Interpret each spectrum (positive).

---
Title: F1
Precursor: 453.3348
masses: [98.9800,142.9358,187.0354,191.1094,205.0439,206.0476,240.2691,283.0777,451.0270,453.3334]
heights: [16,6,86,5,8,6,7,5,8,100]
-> Composition C30H45O3+; not identified further. This scan alone may not settle the call. Much of the strong signal is not assigned to this ion. Eluted at 9.2 min.

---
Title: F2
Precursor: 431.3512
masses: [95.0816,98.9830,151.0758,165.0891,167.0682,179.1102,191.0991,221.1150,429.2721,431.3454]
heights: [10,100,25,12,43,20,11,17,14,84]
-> No formula scored well. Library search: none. Eluted at 9.2 min.

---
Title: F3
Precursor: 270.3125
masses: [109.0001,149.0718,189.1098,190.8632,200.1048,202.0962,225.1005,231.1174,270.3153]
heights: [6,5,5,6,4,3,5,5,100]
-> Composition C18H40N+; not identified further. This scan alone may not settle the call. Eluted at 9.2 min.

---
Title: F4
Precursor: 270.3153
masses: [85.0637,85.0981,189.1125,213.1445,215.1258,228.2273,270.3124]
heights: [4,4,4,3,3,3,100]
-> Composition C18H40N+; not identified further. This scan alone may not settle the call. Eluted at 9.3 min.

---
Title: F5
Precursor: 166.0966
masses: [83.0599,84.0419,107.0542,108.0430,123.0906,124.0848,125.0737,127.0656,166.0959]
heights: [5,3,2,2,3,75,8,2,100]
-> Composition C8H12N3O+; not identified further. This scan alone may not settle the call. Eluted at 9.3 min.

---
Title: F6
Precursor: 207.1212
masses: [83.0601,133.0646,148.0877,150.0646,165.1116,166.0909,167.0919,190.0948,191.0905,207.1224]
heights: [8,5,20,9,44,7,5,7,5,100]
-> Likely formula C10H14N4O ([M+H]+, ion C10H15N4O+). Estimated probability 0.83. Eluted at 9.3 min.
Annotated peaks: 83.0601 C4H7N2+; 148.0877 C8H10N3+; 150.0646 C7H8N3O+; 165.1116 C8H13N4+; 167.0919 C7H11N4O+; 191.0905 C9H11N4O+; 207.1224 precursor

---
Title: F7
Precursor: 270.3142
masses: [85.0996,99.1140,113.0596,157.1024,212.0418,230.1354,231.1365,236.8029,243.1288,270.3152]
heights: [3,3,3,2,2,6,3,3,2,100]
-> Ion formula probably C18H40N+. Eluted at 9.3 min.

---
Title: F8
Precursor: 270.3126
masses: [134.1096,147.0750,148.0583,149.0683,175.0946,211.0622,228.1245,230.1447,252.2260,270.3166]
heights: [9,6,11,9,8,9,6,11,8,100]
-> Ion formula probably C18H40N+. This scan alone may not settle the call. Eluted at 9.3 min.

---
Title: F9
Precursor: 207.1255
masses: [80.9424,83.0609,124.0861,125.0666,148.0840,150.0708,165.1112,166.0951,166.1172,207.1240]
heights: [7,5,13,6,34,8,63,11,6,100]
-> Ion formula probably C10H15N4O+. This scan alone may not settle the call. Eluted at 9.3 min.

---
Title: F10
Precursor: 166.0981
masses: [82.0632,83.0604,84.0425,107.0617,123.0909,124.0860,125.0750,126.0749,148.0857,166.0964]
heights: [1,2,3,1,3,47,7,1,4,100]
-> Likely formula C8H11N3O ([M+H]+, ion C8H12N3O+). Estimated probability 0.82. Eluted at 9.3 min.
Annotated peaks: 83.0604 C4H7N2+; 84.0425 C4H6NO+; 123.0909 C7H11N2+; 124.0860 C6H10N3+; 148.0857 C8H10N3+; 166.0964 precursor
Candidates for C8H11N3O [M+H]+, with the chance of each: N-(2,4-diaminophenyl)acetamide, CC(=O)Nc1ccc(N)cc1N, p=0.06; CC(=O)Nc1ccc(C)c(N)n1 (in silico), p=0.05; CC(=O)Nc1nc(N)ccc1C (in silico), p=0.04; CC(=O)Nc1cc(C)cc(N)n1 (in silico), p=0.04; other, p=0.81

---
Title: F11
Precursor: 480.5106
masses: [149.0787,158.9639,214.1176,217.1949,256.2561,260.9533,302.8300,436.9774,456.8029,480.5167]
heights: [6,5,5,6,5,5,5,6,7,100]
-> Ion formula probably C32H66NO+. This scan alone may not settle the call. Eluted at 9.5 min.

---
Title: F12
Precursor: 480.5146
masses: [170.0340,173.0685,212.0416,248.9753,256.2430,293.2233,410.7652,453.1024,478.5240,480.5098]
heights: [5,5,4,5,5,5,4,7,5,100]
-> Ion formula probably C32H66NO+. This scan alone may not settle the call. Eluted at 9.5 min.

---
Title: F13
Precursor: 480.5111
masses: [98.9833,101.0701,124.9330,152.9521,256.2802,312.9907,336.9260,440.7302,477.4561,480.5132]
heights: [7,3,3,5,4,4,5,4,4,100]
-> Ion formula probably C32H66NO+. This scan alone may not settle the call. Eluted at 9.6 min.

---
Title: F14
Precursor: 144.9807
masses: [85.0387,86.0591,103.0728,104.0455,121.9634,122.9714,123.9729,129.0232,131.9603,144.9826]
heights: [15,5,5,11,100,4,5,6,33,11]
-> Composition C2H7ClO3P+; not identified further. This scan alone may not settle the call. Much of the strong signal is not assigned to this ion. Eluted at 9.6 min.

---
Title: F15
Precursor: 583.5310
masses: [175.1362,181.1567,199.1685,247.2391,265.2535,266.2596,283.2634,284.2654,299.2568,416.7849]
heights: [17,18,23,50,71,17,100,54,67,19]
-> Ion formula probably C36H71O5+. Estimated probability 0.62. Eluted at 9.6 min.
Annotated peaks: 181.1567 C12H21O+; 199.1685 C12H23O2+; 247.2391 C18H31+; 265.2535 C18H33O+; 283.2634 C18H35O2+; 299.2568 C18H35O3+
Candidates for C36H70O5 [M+H]+, with the chance of each: 12-(7-hydroxyoctadecanoyloxy)octadecanoic acid, CCCCCCCCCCCC(O)CCCCCC(=O)OC(CCCCCC)CCCCCCCCCCC(=O)O, p=0.31; 12-(12-hydroxyoctadecanoyloxy)octadecanoic acid, CCCCCCC(O)CCCCCCCCCCC(=O)OC(CCCCCC)CCCCCCCCCCC(=O)O, p=0.12; other, p=0.57

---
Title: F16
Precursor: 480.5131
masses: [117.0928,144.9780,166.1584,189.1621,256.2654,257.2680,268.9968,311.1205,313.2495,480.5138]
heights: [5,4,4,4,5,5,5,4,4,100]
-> Ion formula probably C32H66NO+. This scan alone may not settle the call. Eluted at 9.6 min.

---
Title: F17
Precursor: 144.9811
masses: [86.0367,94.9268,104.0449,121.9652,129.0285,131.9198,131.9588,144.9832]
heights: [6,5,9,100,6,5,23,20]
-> Ion formula probably C5H2N2NaS+. This scan alone may not settle the call. Much of the strong signal is not assigned to this ion. Eluted at 9.6 min.

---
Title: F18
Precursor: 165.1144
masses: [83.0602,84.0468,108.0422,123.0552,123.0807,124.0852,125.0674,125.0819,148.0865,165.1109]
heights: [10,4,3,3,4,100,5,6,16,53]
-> Ranked ion formulas (unconfirmed): C8H13N4+ (score 0.77, explains 67%). Under C8H13N4+: peaks explained: 148.0865 C8H10N3+, 125.0819 C5H9N4+, 124.0852 C6H10N3+, 83.0602 C4H7N2+. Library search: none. Eluted at 9.6 min.

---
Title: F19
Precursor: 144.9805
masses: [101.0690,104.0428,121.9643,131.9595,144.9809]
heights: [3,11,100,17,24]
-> Composition C2H7ClO3P+; not identified further. This scan alone may not settle the call. Much of the strong signal is not assigned to this ion. Eluted at 9.6 min.

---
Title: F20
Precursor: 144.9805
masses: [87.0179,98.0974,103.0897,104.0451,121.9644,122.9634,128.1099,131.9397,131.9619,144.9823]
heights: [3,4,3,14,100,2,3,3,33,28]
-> Composition C2H7ClO3P+; not identified further. This scan alone may not settle the call. Much of the strong signal is not assigned to this ion. Eluted at 9.7 min.

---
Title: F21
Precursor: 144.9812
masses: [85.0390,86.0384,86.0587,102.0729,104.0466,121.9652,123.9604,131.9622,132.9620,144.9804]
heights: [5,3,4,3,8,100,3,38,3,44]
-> Reads as inorganic or metal-containing ion. Estimated probability 0.80. Eluted at 9.7 min.

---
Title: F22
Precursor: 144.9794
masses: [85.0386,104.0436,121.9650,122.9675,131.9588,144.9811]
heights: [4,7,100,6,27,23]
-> Ion formula probably C2H7ClO3P+. This scan alone may not settle the call. Much of the strong signal is not assigned to this ion. Eluted at 9.7 min.

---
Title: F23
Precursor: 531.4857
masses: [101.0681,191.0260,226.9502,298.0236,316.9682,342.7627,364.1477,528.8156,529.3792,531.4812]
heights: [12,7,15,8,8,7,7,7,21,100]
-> Ion formula probably C32H64N2NaO2+. This ion alone may not settle the call. Eluted at 9.7 min.

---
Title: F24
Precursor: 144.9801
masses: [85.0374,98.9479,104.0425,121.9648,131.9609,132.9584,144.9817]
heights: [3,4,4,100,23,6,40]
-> Composition C2H7ClO3P+; not identified further. This scan alone may not settle the call. Much of the strong signal is not assigned to this ion. Eluted at 9.7 min.

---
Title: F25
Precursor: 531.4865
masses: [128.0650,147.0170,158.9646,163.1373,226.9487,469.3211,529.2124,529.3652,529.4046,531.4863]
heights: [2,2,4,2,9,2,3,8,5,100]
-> Composition C32H64N2NaO2+; not identified further. This ion alone may not settle the call. Eluted at 9.7 min.

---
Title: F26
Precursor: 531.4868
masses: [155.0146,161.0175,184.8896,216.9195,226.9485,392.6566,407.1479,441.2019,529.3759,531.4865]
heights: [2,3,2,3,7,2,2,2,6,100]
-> Composition C32H64N2NaO2+; not identified further. This ion alone may not settle the call. Eluted at 9.7 min.

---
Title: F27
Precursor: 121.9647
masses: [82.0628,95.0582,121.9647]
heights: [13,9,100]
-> Reads as inorganic or metal-containing ion. This scan alone may not settle the call. Estimated probability 0.78. Eluted at 9.8 min.

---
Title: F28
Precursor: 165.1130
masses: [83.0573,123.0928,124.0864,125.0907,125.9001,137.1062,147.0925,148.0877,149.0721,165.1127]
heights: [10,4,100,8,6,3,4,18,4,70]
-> Composition C8H13N4+; not identified further. This scan alone may not settle the call. Estimated probability 0.93. Eluted at 9.8 min.
Annotated peaks: 123.0928 C7H11N2+; 124.0864 C6H10N3+; 148.0877 C8H10N3+; 165.1127 precursor

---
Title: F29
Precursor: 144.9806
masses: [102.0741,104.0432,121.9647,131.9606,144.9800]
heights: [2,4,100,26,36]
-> Ion formula probably C2H7ClO3P+. This scan alone may not settle the call. Much of the strong signal is not assigned to this ion. Eluted at 9.8 min.

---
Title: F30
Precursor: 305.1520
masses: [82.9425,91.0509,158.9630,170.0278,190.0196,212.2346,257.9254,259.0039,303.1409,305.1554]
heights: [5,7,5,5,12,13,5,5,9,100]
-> Ion formula probably C16H22ClN4+. This scan alone may not settle the call. Eluted at 9.9 min.

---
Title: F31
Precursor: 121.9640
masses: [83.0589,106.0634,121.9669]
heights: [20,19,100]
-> Reads as inorganic or metal-containing ion. This scan alone may not settle the call. Estimated probability 0.77. Eluted at 10.0 min.

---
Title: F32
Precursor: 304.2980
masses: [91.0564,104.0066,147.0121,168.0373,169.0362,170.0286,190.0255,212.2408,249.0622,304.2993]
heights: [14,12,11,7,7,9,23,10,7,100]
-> Composition C21H38N+; not identified further. This scan alone may not settle the call. Eluted at 10.1 min.

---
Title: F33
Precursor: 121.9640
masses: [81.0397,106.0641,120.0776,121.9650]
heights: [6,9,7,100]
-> Reads as inorganic or metal-containing ion. This scan alone may not settle the call. Estimated probability 0.73. Eluted at 10.2 min.

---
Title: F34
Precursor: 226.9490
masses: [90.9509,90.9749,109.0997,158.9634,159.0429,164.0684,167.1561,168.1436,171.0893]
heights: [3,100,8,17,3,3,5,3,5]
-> Probably not a sample metabolite as such: salt cluster ion, C3HO4F3Na3+. Estimated probability 0.97. Eluted at 10.2 min.

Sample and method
Source: Homo sapiens
Acquired on: maXis
Preparation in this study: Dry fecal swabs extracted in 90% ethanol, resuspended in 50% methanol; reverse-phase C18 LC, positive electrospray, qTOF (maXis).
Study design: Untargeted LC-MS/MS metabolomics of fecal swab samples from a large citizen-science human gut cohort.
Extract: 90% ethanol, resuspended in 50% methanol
Material: feces
Clinical group: unhealthy (not otherwise specified)
Study: AmericanGut3K dataset
